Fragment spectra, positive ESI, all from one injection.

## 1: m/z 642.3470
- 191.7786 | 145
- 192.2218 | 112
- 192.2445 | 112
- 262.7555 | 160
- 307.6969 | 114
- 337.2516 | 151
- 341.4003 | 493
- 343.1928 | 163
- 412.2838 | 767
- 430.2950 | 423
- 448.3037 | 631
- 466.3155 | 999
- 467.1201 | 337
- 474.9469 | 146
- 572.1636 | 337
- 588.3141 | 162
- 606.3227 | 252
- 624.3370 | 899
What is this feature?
Likely formula C32H51NO12 ([M+H]+, ion C32H52NO12+). Class: Steroids and steroid derivatives. Elutes at 6.6 min.

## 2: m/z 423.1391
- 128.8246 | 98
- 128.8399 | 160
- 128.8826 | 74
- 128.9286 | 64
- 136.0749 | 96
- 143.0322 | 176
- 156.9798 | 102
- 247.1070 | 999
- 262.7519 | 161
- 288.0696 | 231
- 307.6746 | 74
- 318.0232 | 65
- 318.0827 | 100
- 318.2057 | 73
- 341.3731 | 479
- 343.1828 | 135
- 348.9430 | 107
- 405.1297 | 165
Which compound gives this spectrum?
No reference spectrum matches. Formula: undetermined. Neutral losses: SO3 to 343.1828, C6H8O6 to 247.1070. Elutes at 4.6 min.

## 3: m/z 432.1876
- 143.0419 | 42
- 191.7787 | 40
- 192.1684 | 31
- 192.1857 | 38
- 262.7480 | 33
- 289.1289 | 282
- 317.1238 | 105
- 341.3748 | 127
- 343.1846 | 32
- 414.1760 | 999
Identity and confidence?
Tentative composition C20H26N5O6+. Elutes at 1.3 min.

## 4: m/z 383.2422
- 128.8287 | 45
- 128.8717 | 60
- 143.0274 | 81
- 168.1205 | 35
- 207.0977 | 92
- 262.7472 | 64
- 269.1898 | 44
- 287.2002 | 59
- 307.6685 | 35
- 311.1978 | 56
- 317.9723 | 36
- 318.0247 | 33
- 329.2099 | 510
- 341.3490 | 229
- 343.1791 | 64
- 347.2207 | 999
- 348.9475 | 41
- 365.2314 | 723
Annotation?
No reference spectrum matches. Candidate ion formulas, none certain: C21H35O6+ 0.91. Neutral losses: H2O to 365.2314, 2 H2O to 347.2207, 3 H2O to 329.2099. Elutes at 5.9 min.

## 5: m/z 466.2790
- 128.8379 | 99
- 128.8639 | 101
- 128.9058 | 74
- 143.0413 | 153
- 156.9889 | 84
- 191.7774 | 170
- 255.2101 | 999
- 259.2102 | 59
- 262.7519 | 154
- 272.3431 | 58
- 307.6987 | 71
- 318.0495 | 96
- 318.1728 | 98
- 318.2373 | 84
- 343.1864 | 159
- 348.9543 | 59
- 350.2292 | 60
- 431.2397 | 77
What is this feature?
Tentative composition C25H40NO7+. Elutes at 9.9 min.

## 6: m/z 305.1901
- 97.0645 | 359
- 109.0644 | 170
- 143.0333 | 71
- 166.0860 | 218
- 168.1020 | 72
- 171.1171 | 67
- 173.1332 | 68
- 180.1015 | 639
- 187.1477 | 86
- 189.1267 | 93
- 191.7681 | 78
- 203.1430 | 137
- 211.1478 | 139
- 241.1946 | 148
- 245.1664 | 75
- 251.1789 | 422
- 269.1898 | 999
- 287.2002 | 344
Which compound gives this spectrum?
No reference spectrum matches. Formula: undetermined. Elutes at 6.9 min.

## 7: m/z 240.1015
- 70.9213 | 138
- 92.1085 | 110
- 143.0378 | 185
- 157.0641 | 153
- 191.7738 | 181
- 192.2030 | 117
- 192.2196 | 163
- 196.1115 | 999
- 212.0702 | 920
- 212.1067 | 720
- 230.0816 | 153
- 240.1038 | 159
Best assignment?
Tentative composition C15H14NO2+. Elutes at 2.1 min.

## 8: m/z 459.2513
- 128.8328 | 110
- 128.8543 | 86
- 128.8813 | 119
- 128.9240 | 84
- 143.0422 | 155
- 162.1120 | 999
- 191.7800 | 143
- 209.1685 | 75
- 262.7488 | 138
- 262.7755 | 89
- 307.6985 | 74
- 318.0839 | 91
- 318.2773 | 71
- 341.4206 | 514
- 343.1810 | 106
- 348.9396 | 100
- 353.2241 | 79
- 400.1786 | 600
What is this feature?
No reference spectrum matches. Formula: undetermined. Neutral losses: C3H9N to 400.1786. Elutes at 9.0 min.

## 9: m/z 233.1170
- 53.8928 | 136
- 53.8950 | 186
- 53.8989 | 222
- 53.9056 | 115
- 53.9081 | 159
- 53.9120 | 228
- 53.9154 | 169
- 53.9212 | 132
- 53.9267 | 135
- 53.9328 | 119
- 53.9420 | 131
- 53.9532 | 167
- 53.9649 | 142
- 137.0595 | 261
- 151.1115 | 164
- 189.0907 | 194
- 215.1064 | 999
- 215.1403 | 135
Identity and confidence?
Ion formula C14H17O3+; adduct and structure open. Some main peaks are unassigned, so the spectrum may be mixed. Elutes at 6.3 min.

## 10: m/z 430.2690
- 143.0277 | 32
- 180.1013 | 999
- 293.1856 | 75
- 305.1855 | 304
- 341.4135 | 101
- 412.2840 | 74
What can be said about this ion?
Tentative composition C24H36N3O4+. Elutes at 8.7 min.

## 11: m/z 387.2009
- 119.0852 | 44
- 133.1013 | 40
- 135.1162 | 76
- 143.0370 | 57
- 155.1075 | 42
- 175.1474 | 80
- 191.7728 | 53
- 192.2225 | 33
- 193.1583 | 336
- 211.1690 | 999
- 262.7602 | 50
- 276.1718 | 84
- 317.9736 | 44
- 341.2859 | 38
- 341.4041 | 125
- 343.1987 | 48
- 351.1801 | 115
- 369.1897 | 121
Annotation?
Likely formula C19H30O8 ([M+H]+, ion C19H31O8+). Elutes at 6.4 min.

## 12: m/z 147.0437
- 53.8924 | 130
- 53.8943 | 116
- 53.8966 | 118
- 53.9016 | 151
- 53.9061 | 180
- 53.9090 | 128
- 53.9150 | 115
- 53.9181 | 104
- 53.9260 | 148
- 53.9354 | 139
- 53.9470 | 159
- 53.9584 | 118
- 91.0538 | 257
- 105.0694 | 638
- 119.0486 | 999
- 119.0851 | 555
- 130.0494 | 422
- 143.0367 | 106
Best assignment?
Tentative composition C9H7O2+. Some main peaks are unassigned, so the spectrum may be mixed. Elutes at 6.6 min.

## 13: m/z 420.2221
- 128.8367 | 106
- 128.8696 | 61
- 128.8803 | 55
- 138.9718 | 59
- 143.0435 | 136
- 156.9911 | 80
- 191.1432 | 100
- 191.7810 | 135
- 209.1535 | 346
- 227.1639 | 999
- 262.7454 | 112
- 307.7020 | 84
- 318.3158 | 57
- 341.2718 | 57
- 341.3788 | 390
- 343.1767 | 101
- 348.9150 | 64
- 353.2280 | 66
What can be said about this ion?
Tentative composition C19H34NO9+. Elutes at 7.8 min.

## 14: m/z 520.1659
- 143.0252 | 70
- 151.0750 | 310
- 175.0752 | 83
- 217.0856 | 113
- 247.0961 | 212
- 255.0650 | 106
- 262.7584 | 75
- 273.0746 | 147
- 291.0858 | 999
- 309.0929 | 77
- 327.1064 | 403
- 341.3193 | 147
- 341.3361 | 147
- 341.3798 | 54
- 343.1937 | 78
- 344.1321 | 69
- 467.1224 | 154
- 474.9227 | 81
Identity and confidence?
Likely formula C21H26O14 ([M+NH4]+, ion C21H30NO14+). Elutes at 4.4 min.

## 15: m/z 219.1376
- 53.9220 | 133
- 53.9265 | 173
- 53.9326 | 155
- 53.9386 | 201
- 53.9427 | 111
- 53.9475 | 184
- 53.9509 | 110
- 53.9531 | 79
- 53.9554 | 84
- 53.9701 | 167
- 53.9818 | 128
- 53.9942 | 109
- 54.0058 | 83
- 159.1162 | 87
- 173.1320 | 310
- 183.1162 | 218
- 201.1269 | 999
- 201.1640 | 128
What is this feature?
Ion formula C14H19O2+; adduct and structure open. Some main peaks are unassigned, so the spectrum may be mixed. Elutes at 8.2 min.

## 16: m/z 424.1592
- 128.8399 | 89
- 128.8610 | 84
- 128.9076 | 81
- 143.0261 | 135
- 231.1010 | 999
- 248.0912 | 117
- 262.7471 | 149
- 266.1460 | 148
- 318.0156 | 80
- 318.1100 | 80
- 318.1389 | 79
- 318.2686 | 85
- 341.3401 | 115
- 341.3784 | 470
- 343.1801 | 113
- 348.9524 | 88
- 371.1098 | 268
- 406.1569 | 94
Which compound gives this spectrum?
Tentative composition C20H26NO9+. Elutes at 6.0 min.

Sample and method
Species: Homo sapiens
Mass spectrometer: LTQ Orbitrap
Run details: treatment: bilberry (Vaccinium myrtillus) supplement; material: urine; method: positive ionization, DDA, LTQ Orbitrap; time: 360 min
Title: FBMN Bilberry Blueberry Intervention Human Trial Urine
Tags: Metabolomics, Clinical trial, Human Urine, High Resolution LC-MS
MassIVE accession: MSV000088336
